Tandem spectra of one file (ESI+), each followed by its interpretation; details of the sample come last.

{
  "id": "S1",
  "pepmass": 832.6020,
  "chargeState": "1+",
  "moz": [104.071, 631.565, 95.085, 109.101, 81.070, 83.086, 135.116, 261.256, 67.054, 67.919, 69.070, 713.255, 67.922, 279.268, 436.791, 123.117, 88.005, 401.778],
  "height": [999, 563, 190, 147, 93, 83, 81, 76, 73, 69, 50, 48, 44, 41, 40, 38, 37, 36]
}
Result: Small ions: 135.116 C10H15+, 109.101 C8H13+, 104.071 C4H10NO2+, 95.085 C7H11+, 83.086 C6H11+, 81.070 C6H9+, 69.070 C5H9+, 67.054 C5H7+. Observed at 1137 s.

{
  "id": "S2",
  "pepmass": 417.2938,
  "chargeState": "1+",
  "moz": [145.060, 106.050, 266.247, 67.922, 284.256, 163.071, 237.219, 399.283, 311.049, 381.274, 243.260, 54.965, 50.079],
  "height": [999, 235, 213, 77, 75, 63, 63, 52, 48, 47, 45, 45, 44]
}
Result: C21H41N2O6+; most likely C21H40N2O6 as [M+H]+. No structure assigned. Likely class: Carboxylic acids and derivatives. Confidence 0.90. Observed at 1137 s.
Peaks: m/z 106.050 C3H8NO3+; m/z 145.060 C5H9N2O3+; m/z 163.071 C5H11N2O4+; m/z 266.247 C17H32NO+; m/z 381.274 C21H37N2O4+ (2 H2O lost)
Ranked candidates for C21H40N2O6 [M+H]+: CCCCCCCCCCCCCC(O)CC(=O)NCC(=O)NC(CO)C(=O)O (in silico): 0.14; CC(C)CCCCCCCCCCC(O)CC(=O)NCC(=O)NC(CO)C(=O)O (in silico): 0.06; none of these: 0.80

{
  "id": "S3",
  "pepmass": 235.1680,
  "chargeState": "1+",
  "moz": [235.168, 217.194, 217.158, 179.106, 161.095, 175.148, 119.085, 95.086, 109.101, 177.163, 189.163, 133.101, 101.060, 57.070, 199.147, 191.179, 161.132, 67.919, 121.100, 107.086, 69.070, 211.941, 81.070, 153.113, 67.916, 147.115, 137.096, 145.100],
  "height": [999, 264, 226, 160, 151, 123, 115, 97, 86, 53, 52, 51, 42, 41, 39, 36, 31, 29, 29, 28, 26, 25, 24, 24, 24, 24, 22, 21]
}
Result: C15H23O2+; most likely C15H22O2 as [M+H]+. No structure assigned. Confidence 0.87. Observed at 1141 s.
Peaks: m/z 57.070 C4H9+; m/z 69.070 C5H9+; m/z 81.070 C6H9+; m/z 95.086 C7H11+; m/z 101.060 C5H9O2+; m/z 107.086 C8H11+; m/z 109.101 C8H13+; m/z 119.085 C9H11+; m/z 121.100 C9H13+; m/z 133.101 C10H13+; m/z 137.096 C9H13O+ (C6H10O lost); m/z 145.100 C11H13+ (C4H10O2 lost); m/z 161.095 C11H13O+ (C4H10O lost); m/z 161.132 C12H17+ (C3H6O2 lost); m/z 175.148 C13H19+ (C2H4O2 lost); m/z 177.163 C13H21+ (C2H2O2 lost); m/z 179.106 C11H15O2+ (C4H8 lost); m/z 189.163 C14H21+ (CH2O2 lost); m/z 191.179 C14H23+ (CO2 lost); m/z 217.158 C15H21O+ (H2O lost); m/z 235.168 C15H23O2+ (precursor)

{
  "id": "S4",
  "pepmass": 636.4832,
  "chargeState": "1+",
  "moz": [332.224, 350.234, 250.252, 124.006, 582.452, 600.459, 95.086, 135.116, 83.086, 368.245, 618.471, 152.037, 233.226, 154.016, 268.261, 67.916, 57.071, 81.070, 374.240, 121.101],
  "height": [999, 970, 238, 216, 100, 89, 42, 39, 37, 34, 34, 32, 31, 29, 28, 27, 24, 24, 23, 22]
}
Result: Tentative composition C34H70NO7S+. Confidence 0.55. Observed at 1145 s.
Peaks: m/z 95.086 C7H11+; m/z 124.006 C2H6NO3S+; m/z 250.252 C17H32N+; m/z 332.224 C17H34NO3S+; m/z 350.234 C17H36NO4S+; m/z 582.452 C34H64NO4S+ (3 H2O lost)

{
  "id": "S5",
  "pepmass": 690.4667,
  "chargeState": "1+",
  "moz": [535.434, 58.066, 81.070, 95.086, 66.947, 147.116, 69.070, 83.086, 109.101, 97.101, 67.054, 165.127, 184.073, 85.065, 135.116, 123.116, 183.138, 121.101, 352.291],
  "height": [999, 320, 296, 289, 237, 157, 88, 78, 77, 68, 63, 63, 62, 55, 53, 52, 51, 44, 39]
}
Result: C36H69NO9P+; most likely C36H68NO9P as [M+H]+. No structure assigned. Likely class: Glycerophospholipids. Confidence 0.74. Observed at 1147 s.
Peaks: m/z 58.066 C3H8N+; m/z 67.054 C5H7+; m/z 69.070 C5H9+; m/z 81.070 C6H9+; m/z 83.086 C6H11+; m/z 85.065 C5H9O+; m/z 95.086 C7H11+; m/z 97.101 C7H13+; m/z 109.101 C8H13+; m/z 121.101 C9H13+; m/z 123.116 C9H15+; m/z 135.116 C10H15+; m/z 147.116 C11H15+; m/z 165.127 C11H17O+; m/z 183.138 C11H19O2+; m/z 184.073 C5H15NO4P+; m/z 535.434 C33H59O5+

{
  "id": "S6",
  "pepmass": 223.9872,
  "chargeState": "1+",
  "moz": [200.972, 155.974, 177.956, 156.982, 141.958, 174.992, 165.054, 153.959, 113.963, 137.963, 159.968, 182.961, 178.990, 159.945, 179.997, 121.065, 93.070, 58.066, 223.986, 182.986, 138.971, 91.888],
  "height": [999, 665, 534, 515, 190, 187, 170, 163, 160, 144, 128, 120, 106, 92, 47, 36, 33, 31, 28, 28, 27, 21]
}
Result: Likely inorganic or metal-containing ion. Confidence 0.80. Observed at 1147 s.

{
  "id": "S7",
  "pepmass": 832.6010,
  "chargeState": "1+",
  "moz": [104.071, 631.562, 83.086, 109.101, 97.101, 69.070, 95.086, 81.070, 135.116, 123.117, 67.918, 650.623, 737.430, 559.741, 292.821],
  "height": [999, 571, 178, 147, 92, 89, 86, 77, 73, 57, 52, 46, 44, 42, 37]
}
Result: Small ions: 135.116 C10H15+, 123.117 C9H15+, 109.101 C8H13+, 104.071 C4H10NO2+, 97.101 C7H13+, 95.086 C7H11+, 83.086 C6H11+, 81.070 C6H9+, 69.070 C5H9+. Observed at 1149 s.

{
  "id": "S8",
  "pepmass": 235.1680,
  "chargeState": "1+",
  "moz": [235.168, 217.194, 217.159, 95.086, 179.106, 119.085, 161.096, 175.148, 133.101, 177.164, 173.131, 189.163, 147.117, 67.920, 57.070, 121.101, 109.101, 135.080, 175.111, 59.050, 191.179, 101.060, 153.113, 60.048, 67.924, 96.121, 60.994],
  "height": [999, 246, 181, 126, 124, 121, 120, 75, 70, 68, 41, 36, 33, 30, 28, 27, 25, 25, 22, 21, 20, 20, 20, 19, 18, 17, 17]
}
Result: C15H23O2+; most likely C15H22O2 as [M+H]+. No structure assigned. Confidence 0.87. Observed at 1152 s.
Peaks: m/z 57.070 C4H9+; m/z 59.050 C3H7O+; m/z 95.086 C7H11+; m/z 101.060 C5H9O2+; m/z 109.101 C8H13+; m/z 119.085 C9H11+; m/z 121.101 C9H13+; m/z 133.101 C10H13+; m/z 135.080 C9H11O+; m/z 147.117 C11H15+ (C4H8O2 lost); m/z 161.096 C11H13O+ (C4H10O lost); m/z 173.131 C13H17+ (C2H6O2 lost); m/z 175.111 C12H15O+ (C3H8O lost); m/z 175.148 C13H19+ (C2H4O2 lost); m/z 177.164 C13H21+ (C2H2O2 lost); m/z 179.106 C11H15O2+ (C4H8 lost); m/z 189.163 C14H21+ (CH2O2 lost); m/z 191.179 C14H23+ (CO2 lost); m/z 217.159 C15H21O+ (H2O lost); m/z 235.168 C15H23O2+ (precursor)

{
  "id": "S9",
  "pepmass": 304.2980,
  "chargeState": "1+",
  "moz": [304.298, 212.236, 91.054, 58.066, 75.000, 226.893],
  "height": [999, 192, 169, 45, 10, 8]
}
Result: [M]+ of C21H38N; probably Benzododecinium, CCCCCCCCCCCC[N+](C)(C)Cc1ccccc1 or a near isomer. Likely class: Benzene and substituted derivatives. Confidence 0.83. Observed at 1155 s.
Peaks: m/z 58.066 C3H8N+; m/z 91.054 C7H7+; m/z 212.236 C14H30N+ (C7H8 lost); m/z 304.298 C21H38N+ (precursor)
Ranked candidates for C21H38N [M]+: Benzododecinium, CCCCCCCCCCCC[N+](C)(C)Cc1ccccc1: 0.83; none of these: 0.17

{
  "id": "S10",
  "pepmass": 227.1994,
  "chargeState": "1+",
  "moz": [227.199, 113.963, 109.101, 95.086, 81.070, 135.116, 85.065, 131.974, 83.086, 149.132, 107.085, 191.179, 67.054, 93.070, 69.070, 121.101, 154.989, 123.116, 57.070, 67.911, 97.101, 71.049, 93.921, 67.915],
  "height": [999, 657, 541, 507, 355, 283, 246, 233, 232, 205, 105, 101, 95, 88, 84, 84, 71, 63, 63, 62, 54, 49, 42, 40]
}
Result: C14H27O2+; most likely C14H26O2 as [M+H]+. No structure assigned. Confidence 0.89. Observed at 1159 s.
Peaks: m/z 57.070 C4H9+; m/z 67.054 C5H7+; m/z 69.070 C5H9+; m/z 71.049 C4H7O+; m/z 81.070 C6H9+; m/z 83.086 C6H11+; m/z 85.065 C5H9O+; m/z 93.070 C7H9+; m/z 95.086 C7H11+; m/z 97.101 C7H13+; m/z 107.085 C8H11+; m/z 109.101 C8H13+; m/z 121.101 C9H13+; m/z 123.116 C9H15+; m/z 149.132 C11H17+ (C3H10O2 lost); m/z 191.179 C14H23+ (2 H2O lost); m/z 227.199 C14H27O2+ (precursor)
Ranked candidates for C14H26O2 [M+H]+: 14-hydroxytetradec-9-en-2-one, CC(=O)CCCCCCC=CCCCCO: 0.25; tetradecane-2,13-dione, CC(=O)CCCCCCCCCCC(C)=O: 0.03; none of these: 0.72

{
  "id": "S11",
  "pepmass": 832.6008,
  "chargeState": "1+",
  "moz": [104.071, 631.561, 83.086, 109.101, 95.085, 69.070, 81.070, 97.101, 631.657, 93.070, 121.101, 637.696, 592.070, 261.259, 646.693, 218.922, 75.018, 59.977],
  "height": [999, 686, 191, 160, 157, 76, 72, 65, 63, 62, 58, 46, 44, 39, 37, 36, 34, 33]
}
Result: Small ions: 121.101 C9H13+, 109.101 C8H13+, 104.071 C4H10NO2+, 97.101 C7H13+, 95.085 C7H11+, 93.070 C7H9+, 83.086 C6H11+, 81.070 C6H9+, 69.070 C5H9+. Observed at 1159 s.

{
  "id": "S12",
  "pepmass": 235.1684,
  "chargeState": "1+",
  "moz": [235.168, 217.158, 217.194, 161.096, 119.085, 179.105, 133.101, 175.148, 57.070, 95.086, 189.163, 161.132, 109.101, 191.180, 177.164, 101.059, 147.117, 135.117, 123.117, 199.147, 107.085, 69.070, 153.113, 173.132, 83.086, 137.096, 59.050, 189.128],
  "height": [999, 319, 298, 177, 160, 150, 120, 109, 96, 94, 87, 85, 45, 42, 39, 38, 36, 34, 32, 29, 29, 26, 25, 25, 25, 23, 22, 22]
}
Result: C15H23O2+; most likely C15H22O2 as [M+H]+. No structure assigned. Confidence 0.88. Observed at 1162 s.
Peaks: m/z 57.070 C4H9+; m/z 59.050 C3H7O+; m/z 69.070 C5H9+; m/z 83.086 C6H11+; m/z 95.086 C7H11+; m/z 101.059 C5H9O2+; m/z 107.085 C8H11+; m/z 109.101 C8H13+; m/z 119.085 C9H11+; m/z 123.117 C9H15+; m/z 133.101 C10H13+; m/z 135.117 C10H15+; m/z 137.096 C9H13O+ (C6H10O lost); m/z 147.117 C11H15+ (C4H8O2 lost); m/z 161.096 C11H13O+ (C4H10O lost); m/z 161.132 C12H17+ (C3H6O2 lost); m/z 173.132 C13H17+ (C2H6O2 lost); m/z 175.148 C13H19+ (C2H4O2 lost); m/z 177.164 C13H21+ (C2H2O2 lost); m/z 179.105 C11H15O2+ (C4H8 lost); m/z 189.128 C13H17O+ (C2H6O lost); m/z 189.163 C14H21+ (CH2O2 lost); m/z 191.180 C14H23+ (CO2 lost); m/z 199.147 C15H19+ (2 H2O lost); m/z 217.158 C15H21O+ (H2O lost); m/z 235.168 C15H23O2+ (precursor)

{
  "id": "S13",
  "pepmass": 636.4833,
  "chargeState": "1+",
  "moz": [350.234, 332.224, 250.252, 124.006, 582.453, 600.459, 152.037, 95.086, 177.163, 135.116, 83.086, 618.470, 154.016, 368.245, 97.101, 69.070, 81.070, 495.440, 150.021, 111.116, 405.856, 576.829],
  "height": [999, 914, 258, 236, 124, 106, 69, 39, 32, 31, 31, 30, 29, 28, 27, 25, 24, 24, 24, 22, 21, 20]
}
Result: Tentative composition C34H70NO7S+. Confidence 0.55. Observed at 1167 s.
Peaks: m/z 124.006 C2H6NO3S+; m/z 152.037 C4H10NO3S+; m/z 250.252 C17H32N+; m/z 332.224 C17H34NO3S+; m/z 350.234 C17H36NO4S+; m/z 582.453 C34H64NO4S+ (3 H2O lost)

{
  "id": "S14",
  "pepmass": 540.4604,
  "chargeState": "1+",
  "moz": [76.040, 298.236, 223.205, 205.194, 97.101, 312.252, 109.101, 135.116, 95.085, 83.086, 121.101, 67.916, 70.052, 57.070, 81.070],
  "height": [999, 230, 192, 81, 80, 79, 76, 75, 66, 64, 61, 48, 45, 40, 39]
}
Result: [M+H]+ of C32H61NO5; a weak lead is CC(C)CCCCCCCCCCCC(=O)OC(CCCCCCCCCC(C)C)CC(=O)NCC(=O)O or something close to it. Likely class: Carboxylic acids and derivatives. Confidence 0.52. Observed at 1168 s.
Peaks: m/z 57.070 C4H9+; m/z 76.040 C2H6NO2+; m/z 83.086 C6H11+; m/z 95.085 C7H11+; m/z 97.101 C7H13+; m/z 109.101 C8H13+; m/z 121.101 C9H13+; m/z 135.116 C10H15+; m/z 205.194 C15H25+; m/z 223.205 C15H27O+; m/z 298.236 C17H32NO3+; m/z 312.252 C18H34NO3+
Ranked candidates for C32H61NO5 [M+H]+: CC(C)CCCCCCCCCCCC(=O)OC(CCCCCCCCCC(C)C)CC(=O)NCC(=O)O: 0.14; 2-(8-pentadecanoyloxypentadecanoylamino)acetic acid, CCCCCCCCCCCCCCC(=O)OC(CCCCCCC)CCCCCCC(=O)NCC(=O)O: 0.08; 2-(8-tetradecanoyloxyhexadecanoylamino)acetic acid, CCCCCCCCCCCCCC(=O)OC(CCCCCCCC)CCCCCCC(=O)NCC(=O)O: 0.05; CC(C)CCCCCCCCCCC(=O)OC(CCCCCCCCCCC(C)C)CC(=O)NCC(=O)O: 0.04; none of these: 0.69

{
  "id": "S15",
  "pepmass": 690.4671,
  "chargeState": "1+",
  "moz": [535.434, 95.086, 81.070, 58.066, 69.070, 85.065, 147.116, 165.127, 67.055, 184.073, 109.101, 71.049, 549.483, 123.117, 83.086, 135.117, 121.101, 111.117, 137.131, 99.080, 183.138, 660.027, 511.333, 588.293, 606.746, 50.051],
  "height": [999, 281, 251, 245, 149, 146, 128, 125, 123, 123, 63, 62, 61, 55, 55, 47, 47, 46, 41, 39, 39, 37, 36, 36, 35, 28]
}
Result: C36H69NO9P+; most likely C36H68NO9P as [M+H]+. No structure assigned. Likely class: Glycerophospholipids. Confidence 0.74. Observed at 1169 s.
Peaks: m/z 58.066 C3H8N+; m/z 67.055 C5H7+; m/z 69.070 C5H9+; m/z 71.049 C4H7O+; m/z 81.070 C6H9+; m/z 83.086 C6H11+; m/z 85.065 C5H9O+; m/z 95.086 C7H11+; m/z 109.101 C8H13+; m/z 111.117 C8H15+; m/z 121.101 C9H13+; m/z 123.117 C9H15+; m/z 135.117 C10H15+; m/z 137.131 C10H17+; m/z 147.116 C11H15+; m/z 165.127 C11H17O+; m/z 184.073 C5H15NO4P+; m/z 535.434 C33H59O5+

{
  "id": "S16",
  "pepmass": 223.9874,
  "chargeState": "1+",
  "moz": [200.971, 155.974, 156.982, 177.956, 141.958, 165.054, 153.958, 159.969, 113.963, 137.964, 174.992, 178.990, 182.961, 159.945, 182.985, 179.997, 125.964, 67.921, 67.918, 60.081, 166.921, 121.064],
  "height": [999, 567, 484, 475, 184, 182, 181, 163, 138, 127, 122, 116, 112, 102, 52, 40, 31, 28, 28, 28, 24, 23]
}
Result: Likely inorganic or metal-containing ion. Confidence 0.80. Observed at 1169 s.

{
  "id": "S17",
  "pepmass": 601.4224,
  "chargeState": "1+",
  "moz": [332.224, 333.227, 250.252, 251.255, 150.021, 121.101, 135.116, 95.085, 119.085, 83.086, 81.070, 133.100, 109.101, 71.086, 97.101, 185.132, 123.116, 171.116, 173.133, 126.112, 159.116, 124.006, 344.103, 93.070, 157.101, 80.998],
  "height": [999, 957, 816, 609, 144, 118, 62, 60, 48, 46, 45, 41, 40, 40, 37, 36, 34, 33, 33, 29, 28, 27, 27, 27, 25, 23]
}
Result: Tentative composition C40H57O4+. This spectrum alone may not be enough to confirm it. Some main peaks are unassigned, so the spectrum may be mixed. Observed at 1177 s.

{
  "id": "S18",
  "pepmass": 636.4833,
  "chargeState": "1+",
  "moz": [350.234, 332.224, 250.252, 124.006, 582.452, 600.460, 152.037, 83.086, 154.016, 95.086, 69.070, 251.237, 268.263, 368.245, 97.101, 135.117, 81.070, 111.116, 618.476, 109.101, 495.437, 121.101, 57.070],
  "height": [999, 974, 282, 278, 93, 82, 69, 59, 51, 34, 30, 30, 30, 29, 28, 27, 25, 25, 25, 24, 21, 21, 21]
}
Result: Tentative composition C34H70NO7S+. Confidence 0.55. Observed at 1177 s.
Peaks: m/z 83.086 C6H11+; m/z 124.006 C2H6NO3S+; m/z 152.037 C4H10NO3S+; m/z 154.016 C3H8NO4S+; m/z 250.252 C17H32N+; m/z 332.224 C17H34NO3S+; m/z 350.234 C17H36NO4S+

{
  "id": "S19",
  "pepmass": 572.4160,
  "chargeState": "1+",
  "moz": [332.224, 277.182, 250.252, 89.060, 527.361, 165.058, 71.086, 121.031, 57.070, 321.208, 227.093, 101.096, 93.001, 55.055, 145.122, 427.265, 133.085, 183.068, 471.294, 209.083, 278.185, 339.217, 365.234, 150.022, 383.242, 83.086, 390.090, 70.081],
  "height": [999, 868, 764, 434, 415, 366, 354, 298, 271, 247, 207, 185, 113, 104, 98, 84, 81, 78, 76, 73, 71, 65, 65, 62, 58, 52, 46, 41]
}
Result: Losses from the precursor: C2H7N to 527.361. Small ions: 145.122 C8H17O2+, 133.085 C6H13O3+, 101.096 C6H13O+, 89.060 C4H9O2+, 83.086 C6H11+, 71.086 C5H11+, 57.070 C4H9+, 55.055 C4H7+. Often a marker: 89.060 (polyethylene glycol unit); isomers are possible. Observed at 1177 s.

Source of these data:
Organism or sample type: Aquimarina amphilecti
Instrument: Q Exactive Plus
Preparation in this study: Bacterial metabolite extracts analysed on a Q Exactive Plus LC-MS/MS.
Setting: Wadden Sea isolate
Material: bacterial metabolite extract
Study: microbeMASST submission MPI Bremen
Keywords: Bacteria, Metabolite extract
